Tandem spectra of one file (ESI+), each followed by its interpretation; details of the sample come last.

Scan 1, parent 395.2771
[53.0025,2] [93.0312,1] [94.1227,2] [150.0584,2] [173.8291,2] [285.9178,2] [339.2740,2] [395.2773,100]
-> The ion is C21H40NaO5+. This ion alone may not settle the call. It comes off at 5.6 min.

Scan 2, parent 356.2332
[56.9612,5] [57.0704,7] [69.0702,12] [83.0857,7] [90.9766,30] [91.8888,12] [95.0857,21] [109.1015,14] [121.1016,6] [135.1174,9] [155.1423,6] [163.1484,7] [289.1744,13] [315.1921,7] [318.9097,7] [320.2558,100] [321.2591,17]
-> Losses from the precursor: HCl to 320.2558. Fragments with one fitting formula: 163.1484 C12H19+, 135.1174 C10H15+, 121.1016 C9H13+, 109.1015 C8H13+, 95.0857 C7H11+, 83.0857 C6H11+, 69.0702 C5H9+. Formula: undetermined. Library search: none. It comes off at 5.4 min.

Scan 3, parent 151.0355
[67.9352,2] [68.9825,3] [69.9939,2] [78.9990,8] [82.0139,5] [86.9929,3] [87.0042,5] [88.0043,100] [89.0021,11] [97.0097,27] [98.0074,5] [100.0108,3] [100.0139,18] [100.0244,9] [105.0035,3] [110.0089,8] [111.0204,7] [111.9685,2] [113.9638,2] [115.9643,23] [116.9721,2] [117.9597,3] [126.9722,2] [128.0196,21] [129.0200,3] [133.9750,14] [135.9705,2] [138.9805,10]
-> Likely magnesium adduct ion: MgC5H7N2O2+. A better scan would help confirm this. Estimated probability 0.77. It comes off at 5.2 min.

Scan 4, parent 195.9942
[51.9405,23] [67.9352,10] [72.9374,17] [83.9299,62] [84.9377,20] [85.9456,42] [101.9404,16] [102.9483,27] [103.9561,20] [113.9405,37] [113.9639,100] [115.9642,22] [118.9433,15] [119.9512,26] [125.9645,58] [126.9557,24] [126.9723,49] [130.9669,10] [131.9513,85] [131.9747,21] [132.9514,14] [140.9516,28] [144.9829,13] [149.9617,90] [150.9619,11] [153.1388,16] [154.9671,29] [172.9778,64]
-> Reads as inorganic or metal-containing ion. Estimated probability 0.80. It comes off at 5.3 min.

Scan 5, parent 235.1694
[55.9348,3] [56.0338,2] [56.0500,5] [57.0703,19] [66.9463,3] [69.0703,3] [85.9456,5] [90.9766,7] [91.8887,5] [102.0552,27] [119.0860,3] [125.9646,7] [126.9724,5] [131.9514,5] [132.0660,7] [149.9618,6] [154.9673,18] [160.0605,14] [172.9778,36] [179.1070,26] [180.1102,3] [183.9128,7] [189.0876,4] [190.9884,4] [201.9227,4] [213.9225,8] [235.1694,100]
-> The ion is C15H23O2+. A better scan would help confirm this. It comes off at 5.4 min.

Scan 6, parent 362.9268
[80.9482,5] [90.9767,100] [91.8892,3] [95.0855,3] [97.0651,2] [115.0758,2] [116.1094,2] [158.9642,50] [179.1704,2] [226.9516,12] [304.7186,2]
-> Reads as inorganic or metal-containing ion. Estimated probability 0.80. It comes off at 5.6 min.

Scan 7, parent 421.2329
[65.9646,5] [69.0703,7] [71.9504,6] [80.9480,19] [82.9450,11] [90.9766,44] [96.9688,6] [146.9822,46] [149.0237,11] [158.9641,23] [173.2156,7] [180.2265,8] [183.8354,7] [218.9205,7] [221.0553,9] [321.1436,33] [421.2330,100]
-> Likely Tri(butoxyethyl)phosphate, CCCCOCCOP(=O)(OCCOCCCC)OCCOCCCC (C18H39O7P, [M+Na]+). It comes off at 5.5 min.

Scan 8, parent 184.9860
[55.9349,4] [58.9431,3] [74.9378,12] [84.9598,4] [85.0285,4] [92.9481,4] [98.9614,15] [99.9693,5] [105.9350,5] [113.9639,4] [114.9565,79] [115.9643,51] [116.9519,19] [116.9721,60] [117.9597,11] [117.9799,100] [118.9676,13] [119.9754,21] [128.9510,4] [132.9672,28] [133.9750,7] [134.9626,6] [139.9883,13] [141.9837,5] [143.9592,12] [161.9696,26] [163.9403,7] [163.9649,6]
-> Reads as inorganic or metal-containing ion. Estimated probability 0.80. It comes off at 5.5 min.

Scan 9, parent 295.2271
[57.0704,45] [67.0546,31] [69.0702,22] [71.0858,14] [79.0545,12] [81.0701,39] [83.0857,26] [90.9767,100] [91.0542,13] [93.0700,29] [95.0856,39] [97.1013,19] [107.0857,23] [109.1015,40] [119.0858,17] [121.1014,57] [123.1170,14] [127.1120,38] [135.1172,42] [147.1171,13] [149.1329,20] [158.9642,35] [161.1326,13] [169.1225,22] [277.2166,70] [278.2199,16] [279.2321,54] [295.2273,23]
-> The ion is C18H31O3+. Estimated probability 1.00. It comes off at 5.3 min.
Annotated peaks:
- m/z 295.2273 precursor
- m/z 277.2166 C18H29O2+
- m/z 169.1225 C10H17O2+
- m/z 161.1326 C12H17+
- m/z 149.1329 C11H17+
- m/z 147.1171 C11H15+
- m/z 135.1172 C10H15+
- m/z 127.1120 C8H15O+
- m/z 123.1170 C9H15+
- m/z 121.1014 C9H13+
- m/z 119.0858 C9H11+
- m/z 109.1015 C8H13+
- m/z 107.0857 C8H11+
- m/z 97.1013 C7H13+
- m/z 95.0856 C7H11+
- m/z 93.0700 C7H9+
- m/z 91.0542 C7H7+
- m/z 83.0857 C6H11+
- m/z 81.0701 C6H9+
- m/z 79.0545 C6H7+
- m/z 71.0858 C5H11+
- m/z 69.0702 C5H9+
- m/z 67.0546 C5H7+
- m/z 57.0704 C4H9+

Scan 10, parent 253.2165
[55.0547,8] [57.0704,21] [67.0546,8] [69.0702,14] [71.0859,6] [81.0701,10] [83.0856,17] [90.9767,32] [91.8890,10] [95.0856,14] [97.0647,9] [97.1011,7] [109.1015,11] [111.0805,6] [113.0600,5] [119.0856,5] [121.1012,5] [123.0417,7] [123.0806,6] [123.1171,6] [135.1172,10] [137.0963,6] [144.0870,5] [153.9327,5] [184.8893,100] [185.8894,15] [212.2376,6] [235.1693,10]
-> The ion is C16H29O2+. A better scan would help confirm this. Some main peaks are unassigned, so the spectrum may be mixed. It comes off at 5.5 min.

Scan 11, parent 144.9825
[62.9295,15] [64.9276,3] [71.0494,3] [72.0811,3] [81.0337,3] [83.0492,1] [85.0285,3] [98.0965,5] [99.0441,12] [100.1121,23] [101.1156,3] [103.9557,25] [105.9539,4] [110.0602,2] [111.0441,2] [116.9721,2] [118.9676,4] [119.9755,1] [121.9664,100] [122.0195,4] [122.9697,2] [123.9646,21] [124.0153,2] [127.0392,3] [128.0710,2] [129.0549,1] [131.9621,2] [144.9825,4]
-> Reads as inorganic or metal-containing ion. A better scan would help confirm this. Estimated probability 0.78. It comes off at 5.6 min.

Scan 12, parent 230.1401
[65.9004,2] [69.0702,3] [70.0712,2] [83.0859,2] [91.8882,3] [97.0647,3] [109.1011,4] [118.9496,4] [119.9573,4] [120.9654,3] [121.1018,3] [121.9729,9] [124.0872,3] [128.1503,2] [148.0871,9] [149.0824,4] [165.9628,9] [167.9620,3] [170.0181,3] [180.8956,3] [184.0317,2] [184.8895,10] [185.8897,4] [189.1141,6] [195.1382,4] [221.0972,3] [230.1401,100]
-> Tentative composition C12H16N5+. A better scan would help confirm this. It comes off at 5.5 min.

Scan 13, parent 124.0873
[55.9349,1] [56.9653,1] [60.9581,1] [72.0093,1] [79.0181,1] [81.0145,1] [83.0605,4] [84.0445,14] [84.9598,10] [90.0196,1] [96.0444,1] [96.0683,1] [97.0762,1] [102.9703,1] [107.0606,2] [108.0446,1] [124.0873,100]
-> Tentative composition C6H10N3+. The call may need more than this one scan. It comes off at 5.3 min.

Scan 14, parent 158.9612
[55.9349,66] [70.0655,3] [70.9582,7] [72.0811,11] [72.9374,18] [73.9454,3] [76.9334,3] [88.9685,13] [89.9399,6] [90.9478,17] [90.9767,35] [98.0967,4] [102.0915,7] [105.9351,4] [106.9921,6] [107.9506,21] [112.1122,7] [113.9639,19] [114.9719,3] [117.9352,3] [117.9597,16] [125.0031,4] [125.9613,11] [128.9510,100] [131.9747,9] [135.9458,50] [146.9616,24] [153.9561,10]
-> Reads as inorganic or metal-containing ion. Estimated probability 0.80. It comes off at 5.6 min.

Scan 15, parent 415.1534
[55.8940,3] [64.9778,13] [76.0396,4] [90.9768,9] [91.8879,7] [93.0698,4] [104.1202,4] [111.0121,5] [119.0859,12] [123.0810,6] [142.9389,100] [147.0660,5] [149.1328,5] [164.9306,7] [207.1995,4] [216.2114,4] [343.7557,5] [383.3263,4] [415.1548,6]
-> Fragments with one fitting formula: 149.1328 C11H17+, 123.0810 C8H11O+, 119.0859 C9H11+. Formula: undetermined. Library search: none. It comes off at 5.3 min.

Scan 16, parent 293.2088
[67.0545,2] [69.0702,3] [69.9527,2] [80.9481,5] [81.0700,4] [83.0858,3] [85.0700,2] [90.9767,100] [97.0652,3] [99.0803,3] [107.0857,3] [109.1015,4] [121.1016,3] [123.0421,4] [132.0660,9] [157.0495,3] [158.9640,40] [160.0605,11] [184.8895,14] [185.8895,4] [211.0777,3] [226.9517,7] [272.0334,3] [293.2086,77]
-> The ion is C16H30NaO3+. This ion alone may not settle the call. Some main peaks are unassigned, so the spectrum may be mixed. It comes off at 5.4 min.

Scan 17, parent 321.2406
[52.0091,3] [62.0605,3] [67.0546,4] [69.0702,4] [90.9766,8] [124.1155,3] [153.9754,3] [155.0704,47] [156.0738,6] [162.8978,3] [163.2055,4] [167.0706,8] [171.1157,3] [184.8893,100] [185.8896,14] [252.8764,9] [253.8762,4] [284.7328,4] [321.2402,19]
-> The ion is C18H34NaO3+. This ion alone may not settle the call. Some main peaks are unassigned, so the spectrum may be mixed. It comes off at 5.5 min.

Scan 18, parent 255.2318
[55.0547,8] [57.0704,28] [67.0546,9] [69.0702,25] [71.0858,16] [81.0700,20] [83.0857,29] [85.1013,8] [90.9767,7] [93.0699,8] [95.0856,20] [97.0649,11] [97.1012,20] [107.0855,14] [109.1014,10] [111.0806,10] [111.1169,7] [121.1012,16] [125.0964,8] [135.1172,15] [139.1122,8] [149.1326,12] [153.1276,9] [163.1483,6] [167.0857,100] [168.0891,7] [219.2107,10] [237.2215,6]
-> The ion is C16H31O2+. Estimated probability 1.00. It comes off at 5.2 min.
Annotated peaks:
- m/z 237.2215 C16H29O+
- m/z 219.2107 C16H27+
- m/z 153.1276 C10H17O+
- m/z 139.1122 C9H15O+
- m/z 135.1172 C10H15+
- m/z 125.0964 C8H13O+
- m/z 121.1012 C9H13+
- m/z 111.1169 C8H15+
- m/z 111.0806 C7H11O+
- m/z 109.1014 C8H13+
- m/z 107.0855 C8H11+
- m/z 97.1012 C7H13+
- m/z 97.0649 C6H9O+
- m/z 95.0856 C7H11+
- m/z 93.0699 C7H9+
- m/z 85.1013 C6H13+
- m/z 83.0857 C6H11+
- m/z 81.0700 C6H9+
- m/z 71.0858 C5H11+
- m/z 69.0702 C5H9+
- m/z 67.0546 C5H7+
- m/z 57.0704 C4H9+
- m/z 55.0547 C4H7+

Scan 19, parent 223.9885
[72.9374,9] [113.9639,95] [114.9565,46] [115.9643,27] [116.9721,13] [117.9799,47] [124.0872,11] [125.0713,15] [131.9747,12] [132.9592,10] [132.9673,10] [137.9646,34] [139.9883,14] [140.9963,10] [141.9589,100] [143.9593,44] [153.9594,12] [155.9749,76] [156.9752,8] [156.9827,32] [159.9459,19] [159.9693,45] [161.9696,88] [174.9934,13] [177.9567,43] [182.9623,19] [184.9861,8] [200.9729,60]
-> Reads as inorganic or metal-containing ion. Estimated probability 0.80. It comes off at 5.4 min.

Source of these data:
Organism: Homo sapiens
MS platform: Q Exactive
Study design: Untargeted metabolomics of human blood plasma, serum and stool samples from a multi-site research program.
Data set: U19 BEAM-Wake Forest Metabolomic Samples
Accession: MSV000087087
